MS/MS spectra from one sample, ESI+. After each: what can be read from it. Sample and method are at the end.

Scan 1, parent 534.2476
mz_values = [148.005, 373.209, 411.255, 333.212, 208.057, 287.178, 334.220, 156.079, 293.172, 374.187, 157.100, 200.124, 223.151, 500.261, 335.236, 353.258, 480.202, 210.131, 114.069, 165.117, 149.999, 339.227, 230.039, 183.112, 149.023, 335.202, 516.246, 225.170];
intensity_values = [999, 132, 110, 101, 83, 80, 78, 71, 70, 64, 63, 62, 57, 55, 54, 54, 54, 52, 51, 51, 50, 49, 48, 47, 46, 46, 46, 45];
annotation = ["", "", "", "C17H33O4S+", "C8H11NNaO4+", "", "", "C9H11NNa+", "C15H26NaO4+", "", "", "C8H19NNaO3+", "", "C26H39NNaO7+", "", "", "", "C12H20NS+", "", "", "C5H5NNaOS+", "", "", "", "C8H5O3+", "", "", ""]
Annotation?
Tentative composition C26H41NNaO7S+. RT = 2.5 min

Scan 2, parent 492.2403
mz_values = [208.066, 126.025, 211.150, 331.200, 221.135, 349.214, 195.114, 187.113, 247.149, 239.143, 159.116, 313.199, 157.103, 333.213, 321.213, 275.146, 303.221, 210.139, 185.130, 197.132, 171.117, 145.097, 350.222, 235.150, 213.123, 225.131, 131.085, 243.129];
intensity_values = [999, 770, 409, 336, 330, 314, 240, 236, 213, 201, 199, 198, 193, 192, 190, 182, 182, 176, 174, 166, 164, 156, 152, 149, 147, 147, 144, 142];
annotation = ["C7H14NO4S+", "", "", "", "", "C24H29O2+", "", "C13H15O+", "C19H19+", "C17H19O+", "C12H15+", "", "C9H17S+", "", "", "C17H23OS+", "", "", "", "C15H17+", "C13H15+", "", "", "", "", "C13H21OS+", "C10H11+", ""]
Best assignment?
Tentative composition C26H38NO6S+. RT = 2.7 min

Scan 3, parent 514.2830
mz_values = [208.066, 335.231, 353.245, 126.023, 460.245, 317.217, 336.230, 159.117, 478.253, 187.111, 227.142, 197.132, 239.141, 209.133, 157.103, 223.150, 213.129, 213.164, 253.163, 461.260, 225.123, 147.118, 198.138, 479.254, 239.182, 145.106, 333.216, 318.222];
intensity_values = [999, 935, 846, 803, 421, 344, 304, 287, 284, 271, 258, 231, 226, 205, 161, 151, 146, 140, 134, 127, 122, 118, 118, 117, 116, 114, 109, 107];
annotation = ["C7H14NO4S+", "", "C24H33O2+", "C2H8NO3S+", "", "C17H33O3S+", "", "C12H15+", "", "C13H15O+", "C16H19O+", "C15H17+", "", "C16H17+", "C9H17S+", "", "C15H17O+", "C16H21+", "", "C23H41O7S+", "", "C11H15+", "", "", "", "C8H17S+", "", ""]
What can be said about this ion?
Likely formula C26H43NO7S ([M+H]+, ion C26H44NO7S+). Likely class: Steroids and steroid derivatives. RT = 2.4 min

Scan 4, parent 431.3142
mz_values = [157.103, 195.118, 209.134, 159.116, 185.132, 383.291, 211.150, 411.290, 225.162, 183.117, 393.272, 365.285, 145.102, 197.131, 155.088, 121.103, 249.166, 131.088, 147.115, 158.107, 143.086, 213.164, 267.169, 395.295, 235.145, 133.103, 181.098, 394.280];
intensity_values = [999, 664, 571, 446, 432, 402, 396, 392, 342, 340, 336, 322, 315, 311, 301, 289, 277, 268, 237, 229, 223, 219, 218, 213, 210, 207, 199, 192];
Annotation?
Tentative composition C27H43O4+. RT = 3.7 min

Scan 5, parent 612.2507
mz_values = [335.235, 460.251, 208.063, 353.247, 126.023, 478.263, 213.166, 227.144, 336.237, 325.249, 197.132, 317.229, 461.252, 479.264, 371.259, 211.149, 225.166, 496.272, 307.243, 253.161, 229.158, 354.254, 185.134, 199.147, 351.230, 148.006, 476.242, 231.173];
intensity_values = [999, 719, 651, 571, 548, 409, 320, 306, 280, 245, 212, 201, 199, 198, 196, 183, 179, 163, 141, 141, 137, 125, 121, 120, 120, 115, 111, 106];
annotation = ["C24H31O+", "", "C7H14NO4S+", "C24H33O2+", "C2H8NO3S+", "", "", "C16H19O+", "", "", "C15H17+", "", "", "", "", "C16H19+", "", "", "C23H31+", "", "C16H21O+", "", "C14H17+", "C15H19+", "C24H31O2+", "C4H6NO3S+", "", "C16H23O+"]
Identity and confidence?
Tentative composition C26H46NO11S2+. Another ion of the same compound would help confirm this. RT = 3.0 min

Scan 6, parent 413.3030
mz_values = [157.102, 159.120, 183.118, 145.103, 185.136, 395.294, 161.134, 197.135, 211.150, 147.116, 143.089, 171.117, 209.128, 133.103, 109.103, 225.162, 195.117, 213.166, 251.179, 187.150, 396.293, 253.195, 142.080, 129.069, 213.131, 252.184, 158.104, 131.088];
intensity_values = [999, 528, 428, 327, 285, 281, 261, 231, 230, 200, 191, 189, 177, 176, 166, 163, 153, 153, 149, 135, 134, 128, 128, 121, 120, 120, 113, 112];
annotation = ["C12H13+", "", "C14H15+", "C11H13+", "", "C27H39O2+", "C12H17+", "C15H17+", "C16H19+", "C11H15+", "", "C13H15+", "", "C10H13+", "", "C17H21+", "C15H15+", "C16H21+", "C19H23+", "C14H19+", "", "C19H25+", "", "C10H9+", "", "", "", ""]
Which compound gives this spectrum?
Tentative composition C27H41O3+. RT = 3.7 min.
Ranked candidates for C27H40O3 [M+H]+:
- Calcipotriol, C=C1C(=CC=C2CCCC3(C)C2CCC3C(C)C=CC(O)C2CC2)CC(O)CC1O (10%)
- not listed (90%)

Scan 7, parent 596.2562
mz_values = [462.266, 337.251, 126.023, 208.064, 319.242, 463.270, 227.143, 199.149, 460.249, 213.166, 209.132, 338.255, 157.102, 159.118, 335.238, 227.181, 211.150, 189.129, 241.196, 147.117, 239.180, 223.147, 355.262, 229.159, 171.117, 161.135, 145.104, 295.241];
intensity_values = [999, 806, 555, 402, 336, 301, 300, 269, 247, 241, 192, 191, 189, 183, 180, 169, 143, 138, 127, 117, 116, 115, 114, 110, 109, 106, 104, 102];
annotation = ["", "C24H33O+", "C2H8NO3S+", "C7H14NO4S+", "C24H31+", "", "C16H19O+", "C15H19+", "", "", "C16H17+", "", "C12H13+", "C12H15+", "C24H31O+", "C17H23+", "", "C13H17O+", "C18H25+", "C11H15+", "C18H23+", "C17H19+", "C24H35O2+", "C16H21O+", "C13H15+", "C9H21S+", "C8H17S+", "C22H31+"]
What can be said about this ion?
[M+H]+ of C26H45NO10S2; a weak lead is 3-Sulfocholyltaurine, CC(CCC(=O)NCCS(=O)(=O)O)C1CCC2C3C(O)CC4CC(OS(=O)(=O)O)CCC4(C)C3CC(O)C12C or something close to it. Likely class: Steroids and steroid derivatives. RT = 2.9 min.
Ranked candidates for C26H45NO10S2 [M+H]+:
- 3-Sulfocholyltaurine, CC(CCC(=O)NCCS(=O)(=O)O)C1CCC2C3C(O)CC4CC(OS(=O)(=O)O)CCC4(C)C3CC(O)C12C (40%)
- CC(CCC(=O)NCCS(=O)(=O)O)C1CCC2C3C(OS(=O)(=O)O)CC4CC(O)CCC4(C)C3CC(O)C12C (13%)
- CC(CCC(=O)NCCS(=O)(=O)O)C1CCC2C3C(OS(=O)(=O)O)C(O)C4CC(O)CCC4(C)C3CCC12C (6%)
- not listed (41%)

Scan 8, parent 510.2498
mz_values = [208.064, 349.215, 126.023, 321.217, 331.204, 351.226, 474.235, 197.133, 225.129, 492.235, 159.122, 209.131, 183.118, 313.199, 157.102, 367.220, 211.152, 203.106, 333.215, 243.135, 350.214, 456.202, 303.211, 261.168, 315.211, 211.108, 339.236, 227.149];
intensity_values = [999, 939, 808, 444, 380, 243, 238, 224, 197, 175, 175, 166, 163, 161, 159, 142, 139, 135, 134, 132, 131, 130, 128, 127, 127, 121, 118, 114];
annotation = ["C7H14NO4S+", "C24H29O2+", "C2H8NO3S+", "", "C24H27O+", "", "C26H36NO5S+", "C15H17+", "", "", "C9H19S+", "C16H17+", "C14H15+", "", "C12H13+", "", "C13H23S+", "C13H15O2+", "", "", "", "C22H34NO7S+", "C23H27+", "", "C24H27+", "", "", ""]
What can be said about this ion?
Likely formula C26H39NO7S ([M+H]+, ion C26H40NO7S+). Likely class: Steroids and steroid derivatives. RT = 2.6 min.
Ranked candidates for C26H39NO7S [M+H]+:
- Taurodehydrocholic acid, CC(CCC(=O)NCCS(=O)(=O)O)C1CCC2C3C(=O)CC4CC(=O)CCC4(C)C3CC(=O)C12C (15%)
- not listed (85%)

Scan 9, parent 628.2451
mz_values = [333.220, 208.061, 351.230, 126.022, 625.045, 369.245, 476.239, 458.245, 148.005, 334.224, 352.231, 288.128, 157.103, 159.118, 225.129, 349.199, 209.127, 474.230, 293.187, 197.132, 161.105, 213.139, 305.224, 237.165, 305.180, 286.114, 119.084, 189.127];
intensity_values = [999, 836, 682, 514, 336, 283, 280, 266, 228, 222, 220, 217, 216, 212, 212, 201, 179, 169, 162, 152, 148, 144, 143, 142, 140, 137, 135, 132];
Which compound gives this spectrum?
Fragments with one fitting formula: 159.118 C12H15+. RT = 2.8 min

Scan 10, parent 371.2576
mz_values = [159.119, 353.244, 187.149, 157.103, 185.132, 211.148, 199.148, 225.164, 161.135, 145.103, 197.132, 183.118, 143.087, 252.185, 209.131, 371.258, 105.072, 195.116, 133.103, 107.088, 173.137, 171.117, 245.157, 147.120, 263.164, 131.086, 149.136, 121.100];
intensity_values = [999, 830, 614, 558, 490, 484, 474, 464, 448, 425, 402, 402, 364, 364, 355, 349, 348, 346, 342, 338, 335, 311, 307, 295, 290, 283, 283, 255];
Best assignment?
Likely formula C24H38O5 ([M+H-2H2O]+, ion C24H35O3+). RT = 3.5 min

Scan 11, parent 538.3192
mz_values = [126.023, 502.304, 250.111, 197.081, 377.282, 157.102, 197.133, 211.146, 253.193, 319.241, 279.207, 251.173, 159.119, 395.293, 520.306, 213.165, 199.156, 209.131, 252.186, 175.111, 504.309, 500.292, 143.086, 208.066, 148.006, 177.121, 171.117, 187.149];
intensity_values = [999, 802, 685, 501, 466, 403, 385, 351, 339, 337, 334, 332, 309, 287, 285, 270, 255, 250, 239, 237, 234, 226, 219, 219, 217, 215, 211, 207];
annotation = ["C2H8NO3S+", "C29H44NO4S+", "C10H20NO4S+", "C10H13O4+", "C27H37O+", "C12H13+", "C15H17+", "", "", "", "", "", "C9H19S+", "C27H39O2+", "C29H46NO5S+", "C16H21+", "", "", "", "C12H15O+", "", "", "C11H11+", "C7H14NO4S+", "C4H6NO3S+", "", "C13H15+", "C14H19+"]
What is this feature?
Tentative composition C29H48NO6S+. RT = 3.2 min

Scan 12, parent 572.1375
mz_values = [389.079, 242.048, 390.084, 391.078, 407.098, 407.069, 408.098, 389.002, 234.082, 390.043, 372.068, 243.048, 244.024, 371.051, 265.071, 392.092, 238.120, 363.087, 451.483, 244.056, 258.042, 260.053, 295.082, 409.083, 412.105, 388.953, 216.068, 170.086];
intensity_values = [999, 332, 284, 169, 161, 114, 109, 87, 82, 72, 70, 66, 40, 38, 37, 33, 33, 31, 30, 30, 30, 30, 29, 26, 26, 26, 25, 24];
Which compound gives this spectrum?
Formula candidates: C20H31NO16P+, score 0.09. RT = 1.5 min

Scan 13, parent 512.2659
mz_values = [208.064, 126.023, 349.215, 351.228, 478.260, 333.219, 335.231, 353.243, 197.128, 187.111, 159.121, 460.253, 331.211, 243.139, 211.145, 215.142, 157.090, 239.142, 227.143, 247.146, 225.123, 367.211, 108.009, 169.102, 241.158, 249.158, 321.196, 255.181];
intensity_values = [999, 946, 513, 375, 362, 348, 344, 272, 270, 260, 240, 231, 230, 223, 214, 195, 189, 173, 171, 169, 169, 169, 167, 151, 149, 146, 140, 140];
annotation = ["C7H14NO4S+", "C2H8NO3S+", "C24H29O2+", "", "", "", "", "", "", "C13H15O+", "C9H19S+", "", "", "C16H19O2+", "", "C15H19O+", "", "C17H19O+", "C16H19O+", "", "", "", "", "C13H13+", "C17H21O+", "", "", ""]
Best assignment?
Likely formula C26H41NO7S ([M+H]+, ion C26H42NO7S+). Likely class: Steroids and steroid derivatives. RT = 2.6 min

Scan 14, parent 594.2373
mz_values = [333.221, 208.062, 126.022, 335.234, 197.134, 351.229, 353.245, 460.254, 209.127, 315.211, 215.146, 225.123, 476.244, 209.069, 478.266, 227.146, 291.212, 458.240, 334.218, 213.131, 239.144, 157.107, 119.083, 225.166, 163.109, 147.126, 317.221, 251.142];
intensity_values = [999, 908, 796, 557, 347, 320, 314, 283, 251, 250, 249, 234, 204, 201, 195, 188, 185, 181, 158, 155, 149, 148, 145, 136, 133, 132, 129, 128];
annotation = ["C24H29O+", "C10H10NO4+", "C2H8NO3S+", "", "C15H17+", "C24H31O2+", "C24H33O2+", "", "", "C24H27+", "C12H23OS+", "", "", "", "", "", "C22H27+", "", "", "C12H21OS+", "C17H19O+", "", "", "", "", "", "", "C18H19O+"]
Which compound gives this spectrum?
Likely formula C26H43NO10S2 ([M+H]+, ion C26H44NO10S2+). Likely class: Steroids and steroid derivatives. A better scan would help confirm this. RT = 2.6 min

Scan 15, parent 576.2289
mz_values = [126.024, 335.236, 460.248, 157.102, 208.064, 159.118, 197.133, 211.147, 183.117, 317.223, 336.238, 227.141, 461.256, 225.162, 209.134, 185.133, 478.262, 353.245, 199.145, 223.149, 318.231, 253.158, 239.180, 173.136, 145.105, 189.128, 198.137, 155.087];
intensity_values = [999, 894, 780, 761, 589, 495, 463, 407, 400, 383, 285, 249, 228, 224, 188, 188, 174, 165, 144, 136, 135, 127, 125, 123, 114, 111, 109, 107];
annotation = ["C2H8NO3S+", "C24H31O+", "", "C12H13+", "C7H14NO4S+", "C12H15+", "C15H17+", "C16H19+", "C14H15+", "", "", "C16H19O+", "", "C17H21+", "", "C14H17+", "C26H40NO5S+", "", "", "C17H19+", "", "C18H21O+", "C18H23+", "C10H21S+", "C8H17S+", "C13H17O+", "", "C12H11+"]
Annotation?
Tentative composition C26H42NO9S2+. RT = 3.1 min.
Ranked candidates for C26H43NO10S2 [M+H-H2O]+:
- CC(CCC(=O)NCCS(=O)(=O)O)C1C=CC2C3C(O)CC4CC(OS(=O)(=O)O)CCC4(C)C3CC(O)C12C (in silico) (17%)
- not listed (83%)

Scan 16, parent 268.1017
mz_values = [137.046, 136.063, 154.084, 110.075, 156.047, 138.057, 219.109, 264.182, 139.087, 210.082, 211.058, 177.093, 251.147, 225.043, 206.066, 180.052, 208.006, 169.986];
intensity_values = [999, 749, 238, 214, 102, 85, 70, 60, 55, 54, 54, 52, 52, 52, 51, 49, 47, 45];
annotation = ["C5H5N4O+", "", "", "", "", "C7H8NO2+", "", "", "C7H11N2O+", "", "", "", "", "", "C8H8N5O2+", "C6H6N5O2+", "", ""]
What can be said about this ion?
[M+H]+ of C10H13N5O4; a weak lead is Adenosine, Nc1ncnc2c1ncn2C1OC(CO)C(O)C1O or something close to it. RT = 0.5 min.
Ranked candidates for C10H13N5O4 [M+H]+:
- Adenosine, Nc1ncnc2c1ncn2C1OC(CO)C(O)C1O (34%)
- not listed (66%)

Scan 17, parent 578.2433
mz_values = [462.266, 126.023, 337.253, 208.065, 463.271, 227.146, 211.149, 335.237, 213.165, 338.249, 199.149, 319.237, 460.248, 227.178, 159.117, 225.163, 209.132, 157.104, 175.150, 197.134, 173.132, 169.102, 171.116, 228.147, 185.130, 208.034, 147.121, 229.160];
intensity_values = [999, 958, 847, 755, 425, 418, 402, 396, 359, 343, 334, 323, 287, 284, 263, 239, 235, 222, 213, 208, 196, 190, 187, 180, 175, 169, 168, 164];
annotation = ["", "C2H8NO3S+", "C24H33O+", "C7H14NO4S+", "", "C13H23OS+", "C16H19+", "C24H31O+", "C16H21+", "", "C15H19+", "", "", "C17H23+", "C12H15+", "C17H21+", "C16H17+", "C9H17S+", "C13H19+", "C15H17+", "C13H17+", "C13H13+", "C13H15+", "", "", "", "C8H19S+", ""]
What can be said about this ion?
[M+H-H2O]+ of C26H45NO10S2; a weak lead is 3-Sulfocholyltaurine, CC(CCC(=O)NCCS(=O)(=O)O)C1CCC2C3C(O)CC4CC(OS(=O)(=O)O)CCC4(C)C3CC(O)C12C or something close to it. Likely class: Steroids and steroid derivatives. RT = 2.9 min.
Ranked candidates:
- 3-Sulfocholyltaurine, CC(CCC(=O)NCCS(=O)(=O)O)C1CCC2C3C(O)CC4CC(OS(=O)(=O)O)CCC4(C)C3CC(O)C12C as [M+H-H2O]+ (39%)
- CC(CCC(=O)NCCS(=O)(=O)O)C1CCC2C3C(O)C=C4CC(OS(=O)(=O)O)CCC4(C)C3CCC12C as [M+H]+ (6%)
- CC(CCC(=O)NCCS(=O)(=O)O)C1CCC2C3C(OS(=O)(=O)O)CC4CC(O)CCC4(C)C3CC(O)C12C as [M+H-H2O]+ (5%)
- not listed (50%)

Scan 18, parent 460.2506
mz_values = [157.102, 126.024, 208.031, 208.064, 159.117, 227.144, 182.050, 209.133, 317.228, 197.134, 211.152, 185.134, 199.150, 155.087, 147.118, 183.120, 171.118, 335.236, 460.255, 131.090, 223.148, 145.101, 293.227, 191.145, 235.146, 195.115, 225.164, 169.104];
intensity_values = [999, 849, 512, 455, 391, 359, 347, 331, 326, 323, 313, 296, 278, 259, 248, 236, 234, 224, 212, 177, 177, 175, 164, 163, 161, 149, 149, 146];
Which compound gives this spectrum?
Fragments with one fitting formula: 157.102 C12H13+, 155.087 C12H11+, 147.118 C11H15+. RT = 2.8 min

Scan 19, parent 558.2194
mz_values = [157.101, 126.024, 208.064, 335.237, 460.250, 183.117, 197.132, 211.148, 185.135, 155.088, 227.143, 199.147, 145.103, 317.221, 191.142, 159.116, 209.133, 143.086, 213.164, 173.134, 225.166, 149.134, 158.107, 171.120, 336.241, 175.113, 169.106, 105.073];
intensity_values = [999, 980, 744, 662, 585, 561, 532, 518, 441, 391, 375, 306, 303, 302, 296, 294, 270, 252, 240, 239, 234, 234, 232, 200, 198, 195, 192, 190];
annotation = ["C12H13+", "C2H8NO3S+", "C7H14NO4S+", "C24H31O+", "", "C14H15+", "C15H17+", "C16H19+", "C11H21S+", "C9H15S+", "C16H19O+", "C15H19+", "C8H17S+", "", "C13H19O+", "C12H15+", "C16H17+", "C11H11+", "C16H21+", "C13H17+", "", "C11H17+", "", "C10H19S+", "", "C12H15O+", "C10H17S+", "C5H13S+"]
What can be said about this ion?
Tentative composition C26H40NO8S2+. RT = 3.1 min

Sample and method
Source given for the study: animalia
Mass spectrometer: maXis
Preparation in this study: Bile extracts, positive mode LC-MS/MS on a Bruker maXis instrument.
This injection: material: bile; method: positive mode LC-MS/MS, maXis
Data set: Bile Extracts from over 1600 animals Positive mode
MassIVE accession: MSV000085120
